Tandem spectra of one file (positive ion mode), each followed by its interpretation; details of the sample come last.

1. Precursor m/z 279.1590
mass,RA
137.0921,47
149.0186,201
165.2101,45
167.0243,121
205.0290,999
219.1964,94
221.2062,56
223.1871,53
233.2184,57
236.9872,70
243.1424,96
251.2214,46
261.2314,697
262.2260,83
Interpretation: Ion formula C16H23O4+; adduct and structure open. This scan alone may not settle the call. Much of the strong signal is not assigned to this ion. RT 77.8 min.

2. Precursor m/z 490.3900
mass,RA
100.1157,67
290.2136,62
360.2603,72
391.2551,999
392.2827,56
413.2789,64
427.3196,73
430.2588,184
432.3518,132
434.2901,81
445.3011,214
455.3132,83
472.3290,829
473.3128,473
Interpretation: Tentative composition C30H52NO4+. This scan alone may not settle the call. Much of the strong signal is not assigned to this ion. RT 77.6 min.

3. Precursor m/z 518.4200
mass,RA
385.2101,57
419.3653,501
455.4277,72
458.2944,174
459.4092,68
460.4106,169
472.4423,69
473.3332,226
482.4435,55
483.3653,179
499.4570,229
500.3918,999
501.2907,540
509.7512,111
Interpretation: Tentative composition C32H56NO4+. Much of the strong signal is not assigned to this ion. RT 77.7 min.

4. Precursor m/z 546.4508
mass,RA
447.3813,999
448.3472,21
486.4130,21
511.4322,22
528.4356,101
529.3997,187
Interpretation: Tentative formulas, best first: C34H60NO4+ (35% of fragment height). RT 77.6 min.

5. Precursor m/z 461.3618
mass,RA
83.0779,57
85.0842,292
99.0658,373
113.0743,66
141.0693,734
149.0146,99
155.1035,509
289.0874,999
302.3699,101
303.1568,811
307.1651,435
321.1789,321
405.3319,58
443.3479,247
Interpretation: Ion formula C29H49O4+; adduct and structure open. This scan alone may not settle the call. Much of the strong signal is not assigned to this ion. RT 77.5 min.

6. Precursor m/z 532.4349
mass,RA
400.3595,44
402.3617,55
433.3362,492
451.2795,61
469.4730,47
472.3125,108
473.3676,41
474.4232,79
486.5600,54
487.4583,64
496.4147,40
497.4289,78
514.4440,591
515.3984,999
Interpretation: Tentative composition C33H58NO4+. This scan alone may not settle the call. RT 77.6 min.

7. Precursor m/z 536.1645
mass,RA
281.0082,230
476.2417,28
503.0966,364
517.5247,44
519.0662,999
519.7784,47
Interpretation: Likely siloxane background ion. This scan alone may not settle the call. Estimated probability 0.93. RT 77.7 min.

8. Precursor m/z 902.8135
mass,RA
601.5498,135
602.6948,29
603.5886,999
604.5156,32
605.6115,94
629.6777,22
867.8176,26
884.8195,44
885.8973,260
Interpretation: Ion formula C57H108NO6+; adduct and structure open. This scan alone may not settle the call. RT 77.5 min.

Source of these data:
Organism: Mus musculus
Instrument: LTQ Orbitrap Velos
Method: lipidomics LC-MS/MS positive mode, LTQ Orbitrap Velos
Material: lung
Time: 7 days
Dataset: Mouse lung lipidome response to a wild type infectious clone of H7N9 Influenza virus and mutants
